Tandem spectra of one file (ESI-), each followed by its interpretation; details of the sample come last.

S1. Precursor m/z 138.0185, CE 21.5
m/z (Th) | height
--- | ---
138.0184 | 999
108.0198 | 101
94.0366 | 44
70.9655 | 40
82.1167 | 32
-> Likely inorganic or metal-containing ion. This scan alone may not settle the call. Retention time: 400 s.

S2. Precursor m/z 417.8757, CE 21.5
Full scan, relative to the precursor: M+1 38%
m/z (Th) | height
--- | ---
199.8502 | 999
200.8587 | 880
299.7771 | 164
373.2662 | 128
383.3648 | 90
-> Likely inorganic or metal-containing ion. Retention time: 401 s.

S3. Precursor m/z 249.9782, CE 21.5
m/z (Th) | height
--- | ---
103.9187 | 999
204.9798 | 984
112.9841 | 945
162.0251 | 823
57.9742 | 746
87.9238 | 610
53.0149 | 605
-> Likely inorganic or metal-containing ion. The spectrum may be mixed. Retention time: 401 s.

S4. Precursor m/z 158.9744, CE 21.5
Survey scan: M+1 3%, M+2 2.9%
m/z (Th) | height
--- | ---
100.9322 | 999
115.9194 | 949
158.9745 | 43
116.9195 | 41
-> Likely inorganic or metal-containing ion. Retention time: 401 s.

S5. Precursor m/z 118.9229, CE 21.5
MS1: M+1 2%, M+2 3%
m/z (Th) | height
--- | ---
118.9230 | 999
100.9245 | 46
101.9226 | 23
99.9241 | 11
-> Likely inorganic or metal-containing ion. Retention time: 402 s.

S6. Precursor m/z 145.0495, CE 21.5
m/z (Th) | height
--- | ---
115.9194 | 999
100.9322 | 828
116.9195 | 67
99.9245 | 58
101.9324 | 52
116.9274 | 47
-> Likely inorganic or metal-containing ion. The spectrum may be mixed. Retention time: 402 s.

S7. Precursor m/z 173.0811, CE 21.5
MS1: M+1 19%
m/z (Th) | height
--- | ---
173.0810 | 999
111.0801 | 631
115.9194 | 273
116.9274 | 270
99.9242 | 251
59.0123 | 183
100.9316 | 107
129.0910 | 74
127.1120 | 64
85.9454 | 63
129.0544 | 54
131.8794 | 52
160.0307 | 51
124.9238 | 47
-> Likely inorganic or metal-containing ion. This scan alone may not settle the call. Retention time: 402 s.

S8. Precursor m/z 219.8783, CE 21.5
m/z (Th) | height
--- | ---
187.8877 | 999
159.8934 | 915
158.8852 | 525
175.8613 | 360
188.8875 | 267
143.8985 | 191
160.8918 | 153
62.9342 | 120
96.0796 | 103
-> Likely inorganic or metal-containing ion. Retention time: 403 s.

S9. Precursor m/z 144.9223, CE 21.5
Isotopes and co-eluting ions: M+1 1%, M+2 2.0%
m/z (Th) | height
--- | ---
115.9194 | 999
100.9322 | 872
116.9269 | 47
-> Likely inorganic or metal-containing ion. Retention time: 403 s.

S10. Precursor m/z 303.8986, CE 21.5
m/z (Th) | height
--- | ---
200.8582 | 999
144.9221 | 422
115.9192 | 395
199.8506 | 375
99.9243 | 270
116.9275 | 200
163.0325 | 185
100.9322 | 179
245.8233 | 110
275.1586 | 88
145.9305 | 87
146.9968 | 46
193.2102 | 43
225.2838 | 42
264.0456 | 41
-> Likely inorganic or metal-containing ion. Retention time: 403 s.

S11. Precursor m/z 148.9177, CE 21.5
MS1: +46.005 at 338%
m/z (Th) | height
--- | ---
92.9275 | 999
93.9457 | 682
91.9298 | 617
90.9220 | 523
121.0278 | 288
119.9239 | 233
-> Likely inorganic or metal-containing ion. Retention time: 404 s.

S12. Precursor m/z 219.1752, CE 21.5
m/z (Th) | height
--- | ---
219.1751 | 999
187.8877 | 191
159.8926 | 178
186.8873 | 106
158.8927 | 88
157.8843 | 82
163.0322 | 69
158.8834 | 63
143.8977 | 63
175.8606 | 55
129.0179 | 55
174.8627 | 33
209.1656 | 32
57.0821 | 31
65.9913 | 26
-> Likely inorganic or metal-containing ion. The spectrum may be mixed. Retention time: 404 s.

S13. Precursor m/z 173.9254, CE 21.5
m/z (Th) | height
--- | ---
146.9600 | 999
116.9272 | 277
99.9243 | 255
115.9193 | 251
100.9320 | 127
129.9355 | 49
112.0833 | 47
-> Likely inorganic or metal-containing ion. Retention time: 404 s.

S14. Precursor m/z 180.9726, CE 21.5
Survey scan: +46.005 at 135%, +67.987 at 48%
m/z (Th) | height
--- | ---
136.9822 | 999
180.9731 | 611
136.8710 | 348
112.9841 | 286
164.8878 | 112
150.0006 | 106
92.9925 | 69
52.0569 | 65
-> Likely inorganic or metal-containing ion. Retention time: 404 s.

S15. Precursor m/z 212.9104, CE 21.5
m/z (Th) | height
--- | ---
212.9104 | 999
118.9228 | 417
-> Likely inorganic or metal-containing ion. Retention time: 405 s.

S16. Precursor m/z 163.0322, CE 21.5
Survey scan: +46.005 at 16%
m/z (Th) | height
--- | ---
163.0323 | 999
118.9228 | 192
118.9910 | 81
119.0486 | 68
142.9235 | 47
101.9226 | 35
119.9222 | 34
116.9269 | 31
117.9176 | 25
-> Likely inorganic or metal-containing ion. Retention time: 405 s.

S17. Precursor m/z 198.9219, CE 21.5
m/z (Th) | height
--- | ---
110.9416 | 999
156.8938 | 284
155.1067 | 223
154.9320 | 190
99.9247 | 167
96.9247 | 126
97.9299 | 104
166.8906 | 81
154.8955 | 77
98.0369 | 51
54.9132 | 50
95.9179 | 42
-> Likely inorganic or metal-containing ion. Retention time: 405 s.

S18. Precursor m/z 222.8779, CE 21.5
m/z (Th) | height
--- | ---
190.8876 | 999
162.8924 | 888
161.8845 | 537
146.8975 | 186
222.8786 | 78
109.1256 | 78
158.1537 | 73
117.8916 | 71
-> Likely inorganic or metal-containing ion. Retention time: 405 s.

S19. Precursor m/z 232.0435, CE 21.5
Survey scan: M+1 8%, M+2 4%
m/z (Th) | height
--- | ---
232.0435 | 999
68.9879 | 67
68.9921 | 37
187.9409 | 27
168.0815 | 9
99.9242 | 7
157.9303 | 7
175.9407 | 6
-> Likely inorganic or metal-containing ion. Retention time: 406 s.

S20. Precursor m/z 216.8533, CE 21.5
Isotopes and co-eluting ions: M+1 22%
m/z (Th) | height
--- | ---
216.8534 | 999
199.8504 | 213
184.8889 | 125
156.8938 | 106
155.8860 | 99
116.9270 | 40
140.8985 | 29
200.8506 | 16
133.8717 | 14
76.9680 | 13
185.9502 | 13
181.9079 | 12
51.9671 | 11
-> Likely inorganic or metal-containing ion. Retention time: 407 s.

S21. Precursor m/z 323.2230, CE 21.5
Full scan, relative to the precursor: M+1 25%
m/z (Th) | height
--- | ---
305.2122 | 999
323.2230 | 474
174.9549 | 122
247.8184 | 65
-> Ion C19H31O4-, likely [M-H]- of C19H32O4; structure open. Retention time: 407 s.
Assigned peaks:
305.2122 = C19H29O3- (loss of H2O)
323.2230 = precursor

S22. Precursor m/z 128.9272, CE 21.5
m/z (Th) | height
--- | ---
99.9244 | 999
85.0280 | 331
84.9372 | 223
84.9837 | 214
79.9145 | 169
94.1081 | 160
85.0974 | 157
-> Likely inorganic or metal-containing ion. The spectrum may be mixed. Retention time: 407 s.

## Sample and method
Sample origin: Solanum lycopersicum
Acquired on: Thermo Q Exactive Plus Orbitrap
Preparation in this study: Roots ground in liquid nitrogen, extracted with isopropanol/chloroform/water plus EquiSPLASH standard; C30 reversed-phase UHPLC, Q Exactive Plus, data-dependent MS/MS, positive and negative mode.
Treatment: control (no waterlogging)
Extract: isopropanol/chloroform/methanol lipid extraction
Method: C30 reversed phase, negative mode
Strain: Moneymaker
Material: roots
Data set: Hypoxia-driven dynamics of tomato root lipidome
